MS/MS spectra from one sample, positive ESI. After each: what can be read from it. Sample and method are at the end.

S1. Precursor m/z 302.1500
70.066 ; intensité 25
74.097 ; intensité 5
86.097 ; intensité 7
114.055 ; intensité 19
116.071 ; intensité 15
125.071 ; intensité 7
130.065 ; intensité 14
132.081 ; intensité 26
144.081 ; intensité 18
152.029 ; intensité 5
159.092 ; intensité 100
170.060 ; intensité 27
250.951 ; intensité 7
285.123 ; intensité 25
[M+H]+ of C16H19N3O3; probably trp-pro, NC(Cc1c[nH]c2ccccc12)C(=O)N1CCCC1C(=O)O or a near isomer. Estimated probability 0.82. Elutes at 4.2 min.
Chance of each structure for C16H19N3O3 [M+H]+: trp-pro, NC(Cc1c[nH]c2ccccc12)C(=O)N1CCCC1C(=O)O: 0.82; not listed: 0.18
Assigned peaks: 170.060 = C11H8NO+; 159.092 = C10H11N2+; 144.081 = C10H10N+; 132.081 = C9H10N+; 130.065 = C9H8N+; 125.071 = C6H9N2O+; 116.071 = C5H10NO2+; 114.055 = C5H8NO2+; 86.097 = C5H12N+; 74.097 = C4H12N+; 70.066 = C4H8N+

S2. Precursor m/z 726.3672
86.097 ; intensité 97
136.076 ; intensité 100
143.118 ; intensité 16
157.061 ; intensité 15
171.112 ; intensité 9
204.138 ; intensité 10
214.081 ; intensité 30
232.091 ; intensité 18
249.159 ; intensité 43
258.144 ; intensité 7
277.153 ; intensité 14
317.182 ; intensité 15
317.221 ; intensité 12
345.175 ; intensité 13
Small ions: 143.118 C7H15N2O+, 136.076 C8H10NO+, 86.097 C5H12N+. Commonly read as 136.076 (tyrosine immonium), 86.097 (leucine or isoleucine immonium), though other structures fit. Formula: undetermined. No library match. Elutes at 3.8 min.

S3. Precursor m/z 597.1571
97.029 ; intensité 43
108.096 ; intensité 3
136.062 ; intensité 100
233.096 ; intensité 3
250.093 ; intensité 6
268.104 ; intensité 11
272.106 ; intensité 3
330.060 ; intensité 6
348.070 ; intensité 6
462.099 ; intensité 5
[M+H]+ of C20H25N10O10P; a weak lead is Nc1ncnc2c1ncn2C1OC(COP(=O)(O)OC2C(CO)OC(n3cnc4c(N)ncnc43)C2O)C(O)C1O or something close to it. Likely class: Purine nucleotides. Estimated probability 0.52. Elutes at 1.2 min.
Chance of each structure for C20H25N10O10P [M+H]+: Nc1ncnc2c1ncn2C1OC(COP(=O)(O)OC2C(CO)OC(n3cnc4c(N)ncnc43)C2O)C(O)C1O: 0.32; Nc1ncnc2c1ncn2C1OC(COP(=O)(O)OC2C(O)C(CO)OC2n2cnc3c(N)ncnc32)C(O)C1O: 0.10; Nc1ncnc2c1ncn2C1OC(COP(=O)(O)OCC2OC(n3cnc4c(N)ncnc43)C(O)C2O)C(O)C1O: 0.04; COC1OC(n2cnc3c(N)ncnc32)C(O)C1OP(=O)(O)OCC1OC(n2cnc3c(N)ncnc32)C(O)C1O: 0.04; not listed: 0.50
Assigned peaks: 348.070 = C12H10N7O6+; 136.062 = C5H6N5+; 97.029 = C5H5O2+

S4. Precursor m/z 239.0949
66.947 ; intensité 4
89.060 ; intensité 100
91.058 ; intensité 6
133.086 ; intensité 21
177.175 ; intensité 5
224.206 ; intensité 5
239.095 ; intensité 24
Ranked ion formulas (unconfirmed): C9H19O5S+ (72% of fragment height). If right, neutral C9H18O5S, [M+H]+. Assuming C9H19O5S+: fragment formulas: 133.086 C6H13O3+, 91.058 C4H11S+, 89.060 C4H9O2+. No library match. Elutes at 2.1 min.

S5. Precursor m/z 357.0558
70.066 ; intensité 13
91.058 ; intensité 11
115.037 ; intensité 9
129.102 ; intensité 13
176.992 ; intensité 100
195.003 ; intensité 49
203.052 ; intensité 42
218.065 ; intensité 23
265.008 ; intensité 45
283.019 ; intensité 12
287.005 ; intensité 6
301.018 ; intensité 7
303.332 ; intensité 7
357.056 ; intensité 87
Precursor loses C6H10O5 to 195.003, C6H12O6 to 176.992. Small ions: 129.102 C6H13N2O+, 70.066 C4H8N+. Formula: undetermined. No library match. Elutes at 1.0 min.

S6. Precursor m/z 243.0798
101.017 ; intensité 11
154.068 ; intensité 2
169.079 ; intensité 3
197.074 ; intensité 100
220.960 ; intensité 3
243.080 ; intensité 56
Ion C10H15N2O3S+, likely [M+H]+ of C10H14N2O3S; structure open. Estimated probability 0.87. Elutes at 2.0 min.
Chance of each structure for C10H14N2O3S [M+H]+: alpha-Dehydrobiotin, O=C(O)C=CCCC1SCC2NC(=O)NC21: 0.13; not listed: 0.87
Assigned peaks: 243.080 = C10H15N2O3S+ precursor; 197.074 = C9H13N2OS+ loss of CH2O2; 101.017 = C3H5N2S+

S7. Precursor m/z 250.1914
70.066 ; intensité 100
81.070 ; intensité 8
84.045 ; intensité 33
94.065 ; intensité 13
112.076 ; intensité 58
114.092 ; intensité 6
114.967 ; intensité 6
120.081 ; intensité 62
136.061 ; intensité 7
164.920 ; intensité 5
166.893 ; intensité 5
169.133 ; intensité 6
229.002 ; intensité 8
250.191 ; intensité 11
Ion C14H24N3O+, likely [M+H]+ of C14H23N3O; structure open. Estimated probability 0.75. Elutes at 1.6 min.
Assigned peaks: 250.191 = C14H24N3O+ precursor; 120.081 = C8H10N+; 114.092 = C6H12NO+; 112.076 = C6H10NO+; 94.065 = C6H8N+; 84.045 = C4H6NO+; 81.070 = C6H9+; 70.066 = C4H8N+

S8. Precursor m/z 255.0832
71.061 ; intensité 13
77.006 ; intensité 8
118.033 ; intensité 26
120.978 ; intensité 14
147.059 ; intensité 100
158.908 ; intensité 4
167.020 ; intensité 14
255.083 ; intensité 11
Ranked ion formulas (unconfirmed): C8H19N2O3S2+ (82% of fragment height). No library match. Elutes at 3.8 min.

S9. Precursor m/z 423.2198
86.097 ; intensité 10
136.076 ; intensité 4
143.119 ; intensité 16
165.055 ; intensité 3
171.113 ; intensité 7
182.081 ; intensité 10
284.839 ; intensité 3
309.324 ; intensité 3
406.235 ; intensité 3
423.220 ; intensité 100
Small ions: 143.119 C7H15N2O+, 86.097 C5H12N+. Commonly read as 86.097 (leucine or isoleucine immonium), though other structures fit. Formula: undetermined. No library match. Elutes at 3.7 min.

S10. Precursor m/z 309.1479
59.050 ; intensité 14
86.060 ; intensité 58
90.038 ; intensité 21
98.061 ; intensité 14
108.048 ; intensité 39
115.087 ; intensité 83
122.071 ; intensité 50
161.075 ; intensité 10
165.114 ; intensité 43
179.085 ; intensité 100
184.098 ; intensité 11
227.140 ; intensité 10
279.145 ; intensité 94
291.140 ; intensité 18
Small ions: 165.114 C8H13N4+, 122.071 C6H8N3+, 115.087 C5H11N2O+, 98.061 C5H8NO+, 86.060 C4H8NO+. Formula: undetermined. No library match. Elutes at 1.4 min.

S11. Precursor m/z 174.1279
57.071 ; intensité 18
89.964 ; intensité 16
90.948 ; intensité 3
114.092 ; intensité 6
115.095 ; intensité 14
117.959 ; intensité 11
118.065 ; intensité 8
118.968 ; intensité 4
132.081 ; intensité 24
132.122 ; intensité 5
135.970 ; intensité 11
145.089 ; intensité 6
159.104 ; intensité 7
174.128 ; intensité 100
Tentatively 2,2,4-Trimethyl-1,2-dihydroquinoline, CC1=CC(C)(C)Nc2ccccc21 (C12H15N, [M+H]+). Elutes at 1.4 min.

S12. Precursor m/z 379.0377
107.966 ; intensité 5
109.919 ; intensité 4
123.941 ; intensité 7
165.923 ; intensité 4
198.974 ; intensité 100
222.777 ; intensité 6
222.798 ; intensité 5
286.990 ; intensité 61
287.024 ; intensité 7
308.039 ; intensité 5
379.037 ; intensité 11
Likely inorganic or metal-containing ion. Estimated probability 0.65. Elutes at 1.0 min.

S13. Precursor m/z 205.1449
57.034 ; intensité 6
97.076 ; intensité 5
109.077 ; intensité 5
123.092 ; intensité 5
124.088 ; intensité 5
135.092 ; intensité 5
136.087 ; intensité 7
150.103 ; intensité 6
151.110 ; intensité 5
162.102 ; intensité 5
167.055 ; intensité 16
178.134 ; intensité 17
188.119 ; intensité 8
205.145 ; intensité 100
Tentative composition C11H17N4+. This ion alone may not settle the call. Estimated probability 0.52. Elutes at 0.3 min.
Assigned peaks: 205.145 = C11H17N4+ precursor; 188.119 = C11H14N3+ loss of NH3; 178.134 = C10H16N3+ loss of HCN; 162.102 = C9H12N3+ loss of C2H5N; 151.110 = C8H13N3+•; 150.103 = C8H12N3+ loss of C3H5N; 136.087 = C7H10N3+ loss of C4H7N; 135.092 = C8H11N2+ loss of C3H6N2; 124.088 = C6H10N3+ loss of C5H7N; 123.092 = C7H11N2+ loss of C4H6N2; 109.077 = C6H9N2+ loss of C5H8N2; 97.076 = C5H9N2+

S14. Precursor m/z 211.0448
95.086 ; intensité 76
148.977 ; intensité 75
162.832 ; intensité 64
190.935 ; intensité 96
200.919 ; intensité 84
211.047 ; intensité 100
Likely inorganic or metal-containing ion. Estimated probability 0.65. Elutes at 2.6 min.

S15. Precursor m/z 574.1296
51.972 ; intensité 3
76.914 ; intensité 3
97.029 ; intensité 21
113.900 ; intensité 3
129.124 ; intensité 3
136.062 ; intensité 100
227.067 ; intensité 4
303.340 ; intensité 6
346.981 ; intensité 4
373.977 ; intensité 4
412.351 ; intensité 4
Ion C19H25N7O12P+, likely [M+H]+ of C19H24N7O12P; structure open. Estimated probability 0.98. Elutes at 1.3 min.
Chance of each structure for C19H24N7O12P [M+H]+: Nc1ncnc2c1ncn2C1OC(CO)C(OP(=O)(O)OCC2OC(n3ccc(=O)[nH]c3=O)C(O)C2O)C1O: 0.25; Uridylyladenosine, Nc1ncnc2c1ncn2C1OC(COP(=O)(O)OC2C(CO)OC(n3ccc(=O)[nH]c3=O)C2O)C(O)C1O: 0.17; not listed: 0.58
Assigned peaks: 136.062 = C5H6N5+; 97.029 = C5H5O2+

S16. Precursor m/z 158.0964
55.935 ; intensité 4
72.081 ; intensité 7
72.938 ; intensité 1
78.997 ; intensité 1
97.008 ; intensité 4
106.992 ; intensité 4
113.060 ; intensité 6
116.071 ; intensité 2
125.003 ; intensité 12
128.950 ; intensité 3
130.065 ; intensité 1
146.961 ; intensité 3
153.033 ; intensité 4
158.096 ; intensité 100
Precursor loses C2H4 to 130.065. Formula: undetermined. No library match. Elutes at 3.0 min.

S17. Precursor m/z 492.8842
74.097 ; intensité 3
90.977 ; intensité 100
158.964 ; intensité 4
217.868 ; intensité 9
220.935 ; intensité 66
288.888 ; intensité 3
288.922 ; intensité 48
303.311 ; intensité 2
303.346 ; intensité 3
Likely inorganic or metal-containing ion. Estimated probability 0.80. Elutes at 0.9 min.

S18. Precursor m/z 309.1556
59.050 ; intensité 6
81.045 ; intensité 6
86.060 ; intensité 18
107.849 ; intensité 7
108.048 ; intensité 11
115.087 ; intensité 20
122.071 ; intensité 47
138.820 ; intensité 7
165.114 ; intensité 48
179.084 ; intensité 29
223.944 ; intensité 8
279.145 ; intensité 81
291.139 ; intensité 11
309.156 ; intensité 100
Tentative composition C14H21N4O4+. Estimated probability 0.85. Elutes at 1.4 min.
Assigned peaks: 309.156 = C14H21N4O4+ precursor; 279.145 = C13H19N4O3+ loss of CH2O; 122.071 = C6H8N3+; 115.087 = C5H11N2O+; 86.060 = C4H8NO+; 81.045 = C4H5N2+; 59.050 = C3H7O+

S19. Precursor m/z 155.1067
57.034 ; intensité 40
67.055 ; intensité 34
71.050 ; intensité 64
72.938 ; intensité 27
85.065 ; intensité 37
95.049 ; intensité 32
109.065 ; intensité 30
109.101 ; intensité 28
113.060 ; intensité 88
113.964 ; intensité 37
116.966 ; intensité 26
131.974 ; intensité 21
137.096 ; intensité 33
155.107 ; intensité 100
Ion C9H15O2+, likely [M+H]+ of C9H14O2; structure open. Estimated probability 0.71. Elutes at 3.4 min.
Assigned peaks: 155.107 = C9H15O2+ precursor; 137.096 = C9H13O+ loss of H2O; 113.060 = C6H9O2+ loss of C3H6; 109.101 = C8H13+ loss of CH2O2; 109.065 = C7H9O+ loss of C2H6O; 95.049 = C6H7O+ loss of C3H8O; 85.065 = C5H9O+ loss of C4H6O; 71.050 = C4H7O+ loss of C5H8O; 67.055 = C5H7+ loss of C4H8O2; 57.034 = C3H5O+ loss of C6H10O

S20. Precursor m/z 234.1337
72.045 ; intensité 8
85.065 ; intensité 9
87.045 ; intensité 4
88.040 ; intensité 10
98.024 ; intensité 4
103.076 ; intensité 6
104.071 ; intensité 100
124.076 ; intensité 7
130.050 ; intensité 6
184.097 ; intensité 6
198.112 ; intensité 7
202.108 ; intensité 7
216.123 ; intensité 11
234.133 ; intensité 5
Tentatively Methyl pantothenate, COC(=O)CCNC(=O)C(O)C(C)(C)CO (C10H19NO5, [M+H]+). Likely class: Carboxylic acids and derivatives. Estimated probability 0.64. Elutes at 3.4 min.
Chance of each structure for C10H19NO5 [M+H]+: Methyl pantothenate, COC(=O)CCNC(=O)C(O)C(C)(C)CO: 0.64; not listed: 0.36
Assigned peaks: 234.133 = C10H20NO5+ precursor; 216.123 = C10H18NO4+ loss of H2O; 202.108 = C9H16NO4+ loss of CH4O; 198.112 = C10H16NO3+ loss of 2 H2O; 184.097 = C9H14NO3+ loss of CH6O2; 130.050 = C5H8NO3+; 124.076 = C7H10NO+; 104.071 = C4H10NO2+; 103.076 = C5H11O2+; 98.024 = C4H4NO2+; 88.040 = C3H6NO2+; 87.045 = C4H7O2+; 85.065 = C5H9O+; 72.045 = C3H6NO+

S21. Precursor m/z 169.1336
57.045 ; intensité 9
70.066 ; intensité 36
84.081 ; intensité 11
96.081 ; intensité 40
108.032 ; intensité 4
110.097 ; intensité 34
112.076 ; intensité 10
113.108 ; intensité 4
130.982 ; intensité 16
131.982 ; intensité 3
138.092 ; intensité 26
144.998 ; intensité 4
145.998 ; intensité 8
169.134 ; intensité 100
Ion C9H17N2O+, likely [M+H]+ of C9H16N2O; structure open. Estimated probability 0.81. Elutes at 0.9 min.
Assigned peaks: 169.134 = C9H17N2O+ precursor; 138.092 = C8H12NO+ loss of CH5N; 113.108 = C6H13N2+ loss of C3H4O; 112.076 = C6H10NO+ loss of C3H7N; 110.097 = C7H12N+ loss of C2H5NO; 96.081 = C6H10N+ loss of C3H7NO; 84.081 = C5H10N+ loss of C4H7NO; 70.066 = C4H8N+ loss of C5H9NO; 57.045 = C2H5N2+

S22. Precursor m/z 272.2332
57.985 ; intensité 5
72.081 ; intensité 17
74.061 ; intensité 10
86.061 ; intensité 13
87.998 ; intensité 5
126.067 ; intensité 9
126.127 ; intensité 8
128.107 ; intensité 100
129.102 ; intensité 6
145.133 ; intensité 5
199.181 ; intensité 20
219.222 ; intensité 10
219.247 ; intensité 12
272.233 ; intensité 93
Small ions: 128.107 C7H14NO+, 86.061 C4H8NO+. Ranked ion formulas (unconfirmed): C14H30N3O2+ (45% of fragment height). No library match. Elutes at 1.2 min.

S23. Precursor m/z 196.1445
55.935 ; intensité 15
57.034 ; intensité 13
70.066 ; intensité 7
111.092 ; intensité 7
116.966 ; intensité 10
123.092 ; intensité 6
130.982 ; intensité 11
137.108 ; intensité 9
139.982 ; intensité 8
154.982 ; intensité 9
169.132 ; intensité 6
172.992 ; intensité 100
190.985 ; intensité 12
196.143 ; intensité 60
Small ions: 137.108 C8H13N2+, 123.092 C7H11N2+, 111.092 C6H11N2+, 70.066 C4H8N+. Formula: undetermined. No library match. Elutes at 0.3 min.

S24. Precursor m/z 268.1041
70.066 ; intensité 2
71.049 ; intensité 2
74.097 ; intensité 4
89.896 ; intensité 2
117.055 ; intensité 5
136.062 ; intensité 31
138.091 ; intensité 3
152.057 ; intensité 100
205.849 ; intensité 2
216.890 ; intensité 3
[M+H]+ of C10H13N5O4; a weak lead is 2'-Deoxyguanosine, N=c1nc(O)c2ncn(C3CC(O)C(CO)O3)c2[nH]1 or something close to it. Likely class: Purine nucleosides. Estimated probability 0.53. Elutes at 1.3 min.
Chance of each structure for C10H13N5O4 [M+H]+: 2'-Deoxyguanosine, N=c1nc(O)c2ncn(C3CC(O)C(CO)O3)c2[nH]1: 0.37; not listed: 0.63
Assigned peaks: 152.057 = C5H6N5O+; 136.062 = C5H6N5+; 117.055 = C5H9O3+

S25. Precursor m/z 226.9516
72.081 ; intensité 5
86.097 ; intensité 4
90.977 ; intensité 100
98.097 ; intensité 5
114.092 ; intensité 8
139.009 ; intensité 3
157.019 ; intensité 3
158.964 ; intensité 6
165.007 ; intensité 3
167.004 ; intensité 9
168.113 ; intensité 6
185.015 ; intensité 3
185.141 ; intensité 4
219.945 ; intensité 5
Formula: undetermined. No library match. Elutes at 1.0 min.

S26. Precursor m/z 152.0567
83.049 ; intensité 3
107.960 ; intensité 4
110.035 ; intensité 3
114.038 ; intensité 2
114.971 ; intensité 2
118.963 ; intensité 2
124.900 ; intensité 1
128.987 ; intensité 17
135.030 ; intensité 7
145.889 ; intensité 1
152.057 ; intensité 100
Composition C5H6N5O+; not identified further. Elutes at 1.5 min.

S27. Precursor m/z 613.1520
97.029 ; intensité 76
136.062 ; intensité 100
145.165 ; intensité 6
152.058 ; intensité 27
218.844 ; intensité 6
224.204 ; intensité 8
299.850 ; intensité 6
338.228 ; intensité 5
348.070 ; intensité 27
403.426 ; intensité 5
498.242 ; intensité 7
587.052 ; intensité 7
Ion C20H26N10O11P+, likely [M+H]+ of C20H25N10O11P; structure open. Likely class: Purine nucleotides. Estimated probability 0.95. Elutes at 1.3 min.
Chance of each structure for C20H25N10O11P [M+H]+: Nc1nc2c(ncn2C2OC(CO)C(OP(=O)(O)OCC3OC(n4cnc5c(N)ncnc54)C(O)C3O)C2O)c(=O)[nH]1: 0.14; Nc1nc2c(ncn2C2OC(CO)C(O)C2OP(=O)(O)OCC2OC(n3cnc4c(N)ncnc43)C(O)C2O)c(=O)[nH]1: 0.10; Nc1nc2c(ncn2C2OC(COP(=O)(O)OC3C(CO)OC(n4cnc5c(N)ncnc54)C3O)C(O)C2O)c(=O)[nH]1: 0.08; not listed: 0.68
Assigned peaks: 152.058 = C5H6N5O+; 136.062 = C5H6N5+; 97.029 = C5H5O2+

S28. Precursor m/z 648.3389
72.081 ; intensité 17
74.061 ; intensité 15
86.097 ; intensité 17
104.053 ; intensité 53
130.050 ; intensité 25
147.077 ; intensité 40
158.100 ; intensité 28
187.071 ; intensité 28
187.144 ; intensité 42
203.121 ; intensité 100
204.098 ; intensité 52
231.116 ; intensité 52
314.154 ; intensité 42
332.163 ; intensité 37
Small ions: 147.077 C5H11N2O3+, 130.050 C5H8NO3+, 86.097 C5H12N+, 74.061 C3H8NO+, 72.081 C4H10N+. Commonly read as 86.097 (leucine or isoleucine immonium), though other structures fit. Formula: undetermined. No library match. Elutes at 3.6 min.

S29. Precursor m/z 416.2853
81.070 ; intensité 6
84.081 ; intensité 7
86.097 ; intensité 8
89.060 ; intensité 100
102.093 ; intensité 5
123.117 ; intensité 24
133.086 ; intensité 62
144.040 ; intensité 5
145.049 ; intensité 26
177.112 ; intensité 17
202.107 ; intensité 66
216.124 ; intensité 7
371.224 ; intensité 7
Tentative composition C18H42NO9+. Likely class: Organooxygen compounds. A better scan would help confirm this. Estimated probability 0.82. Elutes at 4.1 min.
Assigned peaks: 216.124 = C10H18NO4+; 202.107 = C9H16NO4+; 177.112 = C8H17O4+; 145.049 = C6H9O4+; 133.086 = C6H13O3+; 123.117 = C9H15+; 89.060 = C4H9O2+; 81.070 = C6H9+

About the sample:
Organism: Oscillatoria acuminata PCC 6304
Acquired on: Q Exactive HF
Study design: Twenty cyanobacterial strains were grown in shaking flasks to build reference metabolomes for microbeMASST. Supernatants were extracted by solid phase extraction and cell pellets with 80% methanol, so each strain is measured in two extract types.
Material: culture supernatant
Setting: shaking flask culture
Extract: solid phase extraction
Project: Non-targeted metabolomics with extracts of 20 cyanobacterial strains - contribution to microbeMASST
